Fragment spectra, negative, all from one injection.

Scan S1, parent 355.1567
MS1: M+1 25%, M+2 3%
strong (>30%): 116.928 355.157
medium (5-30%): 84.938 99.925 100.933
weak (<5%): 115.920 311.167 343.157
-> Reads as iron adduct ion (FeC17H31O4-). Retention time: 170 s. Collision energy 35.

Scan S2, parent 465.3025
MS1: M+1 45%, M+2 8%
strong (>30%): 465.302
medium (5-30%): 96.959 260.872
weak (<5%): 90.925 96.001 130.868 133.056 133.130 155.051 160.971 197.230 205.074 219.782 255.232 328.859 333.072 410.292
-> Tentatively cholesterol sulfate, CC(C)CCCC(C)C1CCC2C3CC=C4CC(OS(=O)(=O)O)CCC4(C)C3CCC12C or a related isomer (C27H46O4S, [M-H]-). Retention time: 169 s. Collision energy 35.
Structure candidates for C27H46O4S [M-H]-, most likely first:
cholesterol sulfate, CC(C)CCCC(C)C1CCC2C3CC=C4CC(OS(=O)(=O)O)CCC4(C)C3CCC12C (0.28)
CC(CCC(C)(C)C)C1CCC2C3CC=C4CC(OS(=O)(=O)O)CCC4(C)C3CCC12C (0.03)
not listed (0.69)
Peaks:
96.959: HO4S-
155.051: C11H7O-
255.232: C16H31O2-
465.302: C27H45O4S- (precursor)

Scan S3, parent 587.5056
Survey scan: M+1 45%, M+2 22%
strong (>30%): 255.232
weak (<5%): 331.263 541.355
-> Best ion formula, uncertain: C38H67O4-. This scan alone may not settle the call. Retention time: 170 s. Collision energy 35.
Peaks:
255.232: C16H31O2-
331.263: C22H35O2-

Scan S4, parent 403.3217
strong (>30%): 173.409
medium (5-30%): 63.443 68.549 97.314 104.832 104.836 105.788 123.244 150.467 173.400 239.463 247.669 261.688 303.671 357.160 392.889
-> Best ion formula, uncertain: C26H43O3-. This ion alone may not settle the call. Much of the strong signal is not assigned to this ion. The spectrum may be mixed. Retention time: 169 s. Collision energy 35.

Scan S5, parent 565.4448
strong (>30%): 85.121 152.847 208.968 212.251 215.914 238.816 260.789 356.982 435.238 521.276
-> Best ion formula, uncertain: C34H61O6-. This scan alone may not settle the call. Much of the strong signal is not assigned to this ion. Retention time: 170 s. Collision energy 35.

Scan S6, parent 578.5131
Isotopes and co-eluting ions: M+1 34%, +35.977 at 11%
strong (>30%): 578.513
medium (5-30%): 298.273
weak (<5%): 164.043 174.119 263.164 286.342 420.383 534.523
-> Tentatively the lipid Cer 36:2;O3 (C36H69NO4, [M-H]-). Retention time: 173 s. Collision energy 35.
Peaks:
263.164: C16H23O3-
298.273: C18H36NO2-
420.383: C27H50NO2-
534.523: C35H68NO2- loss of CO2
578.513: C36H68NO4- (precursor)

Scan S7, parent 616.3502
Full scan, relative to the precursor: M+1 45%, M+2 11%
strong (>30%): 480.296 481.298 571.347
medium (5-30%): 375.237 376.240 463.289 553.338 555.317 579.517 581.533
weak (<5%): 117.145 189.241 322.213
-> Tentative formulas, best first: C34H50NO9-, score 0.13. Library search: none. Retention time: 174 s. Collision energy 35.

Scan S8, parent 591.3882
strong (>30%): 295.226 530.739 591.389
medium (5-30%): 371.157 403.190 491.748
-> Best ion formula, uncertain: C34H55O8-. This scan alone may not settle the call. The spectrum may be mixed. Retention time: 173 s. Collision energy 35.

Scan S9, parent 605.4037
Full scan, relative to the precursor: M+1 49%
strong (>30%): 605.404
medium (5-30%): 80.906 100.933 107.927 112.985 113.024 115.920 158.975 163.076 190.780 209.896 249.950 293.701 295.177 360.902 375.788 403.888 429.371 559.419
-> Best ion formula, uncertain: C35H57O8-. This scan alone may not settle the call. Retention time: 175 s. Collision energy 35.

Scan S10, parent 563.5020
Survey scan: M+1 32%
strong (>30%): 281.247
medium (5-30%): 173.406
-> Best ion formula, uncertain: C36H67O4-. Retention time: 172 s. Collision energy 35.
Peaks:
281.247: C18H33O2-

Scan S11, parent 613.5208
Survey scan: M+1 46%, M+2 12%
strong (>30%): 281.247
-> Best ion formula, uncertain: C40H69O4-. Retention time: 172 s. Collision energy 35.
Peaks:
281.247: C18H33O2-

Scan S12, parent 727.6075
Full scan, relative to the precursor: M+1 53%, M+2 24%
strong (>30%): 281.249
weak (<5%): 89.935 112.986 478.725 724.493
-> Tentative formulas, best first: C43H83O8-, score 0.43. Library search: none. Retention time: 174 s. Collision energy 35.

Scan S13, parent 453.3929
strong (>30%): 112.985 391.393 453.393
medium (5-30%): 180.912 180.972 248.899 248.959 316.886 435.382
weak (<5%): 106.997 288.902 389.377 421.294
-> Ion C28H53O4-, likely [M-H]- of C28H54O4; structure open. The spectrum may be mixed. Retention time: 173 s. Collision energy 35.

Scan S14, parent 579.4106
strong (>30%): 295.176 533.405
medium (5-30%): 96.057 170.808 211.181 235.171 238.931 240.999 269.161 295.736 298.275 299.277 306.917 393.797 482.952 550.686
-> Precursor loses CH2O2 to 533.405. Tentative formulas, best first: C31H55N4O6-, score 0.13. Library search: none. The spectrum may be mixed. Retention time: 172 s. Collision energy 35.

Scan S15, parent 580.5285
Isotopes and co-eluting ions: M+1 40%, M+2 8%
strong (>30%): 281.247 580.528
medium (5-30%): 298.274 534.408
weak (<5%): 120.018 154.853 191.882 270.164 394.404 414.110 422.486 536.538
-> Best ion formula, uncertain: C36H70NO4-. This scan alone may not settle the call. Retention time: 173 s. Collision energy 35.
Peaks:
281.247: C18H33O2-
298.274: C18H36NO2-
536.538: C35H70NO2- loss of CO2
580.528: C36H70NO4- (precursor)

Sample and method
Organism or sample type: Homo sapiens
Acquired on: Obitrap ID-X Tribrid
Run details: clinical group: deceased body donor; method: HILIC, negative ESI, metabolomics; material: tibial bone; decomposition stage: Skeletonised; time: 790 days post-mortem
Data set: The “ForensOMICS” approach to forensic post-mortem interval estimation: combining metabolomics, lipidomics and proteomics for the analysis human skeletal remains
